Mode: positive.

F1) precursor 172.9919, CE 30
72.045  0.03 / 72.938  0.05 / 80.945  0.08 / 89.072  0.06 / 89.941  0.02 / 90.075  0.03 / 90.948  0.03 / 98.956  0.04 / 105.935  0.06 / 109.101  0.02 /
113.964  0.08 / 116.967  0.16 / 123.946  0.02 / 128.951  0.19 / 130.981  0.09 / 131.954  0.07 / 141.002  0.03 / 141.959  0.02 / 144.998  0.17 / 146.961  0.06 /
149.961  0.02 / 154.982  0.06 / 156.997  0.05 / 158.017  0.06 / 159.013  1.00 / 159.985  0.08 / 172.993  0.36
Likely inorganic or metal-containing ion. Elutes at 29.1 min.

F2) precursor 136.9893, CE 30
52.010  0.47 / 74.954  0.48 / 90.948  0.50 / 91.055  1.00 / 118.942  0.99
Likely inorganic or metal-containing ion. A better scan would help confirm this. Elutes at 29.2 min.

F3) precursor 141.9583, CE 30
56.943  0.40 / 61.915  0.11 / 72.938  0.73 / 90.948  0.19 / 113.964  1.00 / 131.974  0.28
Likely inorganic or metal-containing ion. Elutes at 29.2 min.

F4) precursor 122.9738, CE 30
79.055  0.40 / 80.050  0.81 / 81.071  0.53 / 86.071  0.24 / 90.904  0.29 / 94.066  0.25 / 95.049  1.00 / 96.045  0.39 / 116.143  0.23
No formula scored well. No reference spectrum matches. Elutes at 29.2 min.

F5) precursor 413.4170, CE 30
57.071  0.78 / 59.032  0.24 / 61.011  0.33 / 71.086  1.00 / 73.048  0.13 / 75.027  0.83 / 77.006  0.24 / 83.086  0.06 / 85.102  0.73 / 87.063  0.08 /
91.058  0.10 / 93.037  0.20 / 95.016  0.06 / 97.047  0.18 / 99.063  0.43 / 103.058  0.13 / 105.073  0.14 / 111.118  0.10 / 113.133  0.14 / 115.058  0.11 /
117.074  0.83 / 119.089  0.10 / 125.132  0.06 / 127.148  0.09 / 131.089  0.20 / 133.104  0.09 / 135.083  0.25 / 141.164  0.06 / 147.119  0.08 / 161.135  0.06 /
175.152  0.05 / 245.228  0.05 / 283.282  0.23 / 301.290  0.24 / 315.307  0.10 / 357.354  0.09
Fragments with one fitting formula: 141.164 C10H21+, 125.132 C9H17+, 113.133 C8H17+, 111.118 C8H15+, 85.102 C6H13+, 83.086 C6H11+, 71.086 C5H11+. No formula scored well. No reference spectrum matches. Elutes at 29.2 min.

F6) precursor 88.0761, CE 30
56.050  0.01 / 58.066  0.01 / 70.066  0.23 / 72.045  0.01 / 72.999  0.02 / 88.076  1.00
Ion formula C4H10NO+; adduct and structure open. Elutes at 29.2 min.
Peak assignments: 88.076 C4H10NO+ (precursor) | 70.066 C4H8N+
Possible structures (probability): Diethanolamine, OCCNCCO as [M+H-H2O]+ (28%) | 1,2-dimethylaziridin-2-ol, CN1CC1(C)O as [M+H]+ (5%) | 2-(1-Aziridinyl)ethanol, OCCN1CC1 as [M+H]+ (4%) | not listed (63%)

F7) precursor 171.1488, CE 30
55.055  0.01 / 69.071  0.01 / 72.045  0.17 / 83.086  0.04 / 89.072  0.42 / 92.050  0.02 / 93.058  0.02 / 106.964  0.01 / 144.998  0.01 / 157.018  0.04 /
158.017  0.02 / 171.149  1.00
[M+H]+ of C9H18N2O; best candidate, uncertain: 3-Cyclohexyl-1,1-dimethylurea, CN(C)C(=O)NC1CCCCC1. Elutes at 29.2 min.
Peak assignments: 171.149 C9H19N2O+ (precursor) | 92.050 C6H6N+ | 89.072 C3H9N2O+ | 83.086 C6H11+ | 72.045 C3H6NO+
Possible structures for C9H18N2O [M+H]+ (probability): 3-Cyclohexyl-1,1-dimethylurea, CN(C)C(=O)NC1CCCCC1 (65%) | not listed (35%)

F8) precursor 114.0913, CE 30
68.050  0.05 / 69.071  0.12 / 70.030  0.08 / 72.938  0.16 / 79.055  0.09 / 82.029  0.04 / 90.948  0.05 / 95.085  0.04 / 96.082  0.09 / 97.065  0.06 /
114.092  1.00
Ion formula C6H12NO+; adduct and structure open. Elutes at 29.2 min.
Peak assignments: 114.092 C6H12NO+ (precursor) | 97.065 C6H9O+ | 96.082 C6H10N+ | 79.055 C6H7+ | 70.030 C3H4NO+ | 69.071 C5H9+ | 68.050 C4H6N+

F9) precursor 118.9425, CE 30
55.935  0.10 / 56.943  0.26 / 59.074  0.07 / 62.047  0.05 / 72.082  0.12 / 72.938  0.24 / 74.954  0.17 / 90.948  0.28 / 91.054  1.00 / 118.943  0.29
Probably not a sample metabolite as such: iron adduct ion, FeCH3O3+. Elutes at 29.2 min.

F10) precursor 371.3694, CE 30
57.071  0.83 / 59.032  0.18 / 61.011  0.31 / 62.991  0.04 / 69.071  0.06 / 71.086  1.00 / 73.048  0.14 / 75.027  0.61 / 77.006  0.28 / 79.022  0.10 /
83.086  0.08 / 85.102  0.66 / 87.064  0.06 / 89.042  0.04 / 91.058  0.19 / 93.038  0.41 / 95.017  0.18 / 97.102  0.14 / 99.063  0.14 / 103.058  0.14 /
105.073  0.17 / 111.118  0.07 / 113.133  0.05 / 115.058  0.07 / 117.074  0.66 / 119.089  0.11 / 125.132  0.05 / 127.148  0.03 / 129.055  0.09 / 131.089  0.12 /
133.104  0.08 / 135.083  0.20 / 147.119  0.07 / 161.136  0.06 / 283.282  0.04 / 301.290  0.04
Fragments with one fitting formula: 129.055 C6H9O3+, 125.132 C9H17+, 97.102 C7H13+, 85.102 C6H13+, 83.086 C6H11+, 71.086 C5H11+. No formula scored well. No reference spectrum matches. Elutes at 29.2 min.

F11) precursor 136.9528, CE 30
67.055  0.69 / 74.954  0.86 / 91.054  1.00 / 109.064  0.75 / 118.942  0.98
Likely inorganic or metal-containing ion. A better scan would help confirm this. Elutes at 29.2 min.

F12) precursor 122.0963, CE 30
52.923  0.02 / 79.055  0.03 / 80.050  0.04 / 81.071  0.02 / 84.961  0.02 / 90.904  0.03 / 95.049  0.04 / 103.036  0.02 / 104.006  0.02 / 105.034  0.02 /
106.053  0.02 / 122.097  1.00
Ion formula probably C8H12N+. Elutes at 29.2 min.

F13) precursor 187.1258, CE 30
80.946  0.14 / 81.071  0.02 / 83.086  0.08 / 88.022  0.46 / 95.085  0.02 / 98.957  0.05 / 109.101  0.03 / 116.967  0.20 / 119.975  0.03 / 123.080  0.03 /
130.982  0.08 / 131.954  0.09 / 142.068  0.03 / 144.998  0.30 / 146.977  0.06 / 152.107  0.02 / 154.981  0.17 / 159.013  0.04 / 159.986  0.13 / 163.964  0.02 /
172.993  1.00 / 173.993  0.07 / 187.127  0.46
Ion C9H19N2S+, likely [M+H]+ of C9H18N2S; structure open. Much of the strong signal is not assigned to this ion. The spectrum may be mixed. Elutes at 29.2 min.

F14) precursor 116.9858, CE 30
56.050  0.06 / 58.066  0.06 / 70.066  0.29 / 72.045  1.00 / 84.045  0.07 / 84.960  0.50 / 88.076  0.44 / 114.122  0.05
Mass differences fit CH4O to 84.960. No formula scored well. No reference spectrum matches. Elutes at 29.2 min.

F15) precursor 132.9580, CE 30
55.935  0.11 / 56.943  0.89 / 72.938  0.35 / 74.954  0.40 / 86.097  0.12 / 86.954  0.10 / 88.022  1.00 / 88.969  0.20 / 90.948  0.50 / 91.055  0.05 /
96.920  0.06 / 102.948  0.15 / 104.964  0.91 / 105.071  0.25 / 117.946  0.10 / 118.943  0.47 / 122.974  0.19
Likely inorganic or metal-containing ion. Elutes at 29.2 min.

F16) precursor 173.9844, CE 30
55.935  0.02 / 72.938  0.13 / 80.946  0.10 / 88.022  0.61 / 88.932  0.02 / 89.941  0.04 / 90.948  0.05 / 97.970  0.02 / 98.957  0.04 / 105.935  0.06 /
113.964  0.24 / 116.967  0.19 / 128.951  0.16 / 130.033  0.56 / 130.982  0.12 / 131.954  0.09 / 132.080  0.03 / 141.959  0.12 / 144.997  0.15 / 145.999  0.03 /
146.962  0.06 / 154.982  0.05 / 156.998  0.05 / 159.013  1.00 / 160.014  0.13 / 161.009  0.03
Likely inorganic or metal-containing ion. A better scan would help confirm this. Elutes at 29.2 min.

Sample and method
Source: Homo sapiens
MS platform: Agilent 6545 QTOF
Preparation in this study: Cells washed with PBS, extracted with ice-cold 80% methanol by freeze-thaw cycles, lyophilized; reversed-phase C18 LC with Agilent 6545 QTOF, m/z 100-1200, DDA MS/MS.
Material: breast cancer cells
Genotype: control (empty vector)
Strain: MDA-MB-231
Extract: 80% methanol
Run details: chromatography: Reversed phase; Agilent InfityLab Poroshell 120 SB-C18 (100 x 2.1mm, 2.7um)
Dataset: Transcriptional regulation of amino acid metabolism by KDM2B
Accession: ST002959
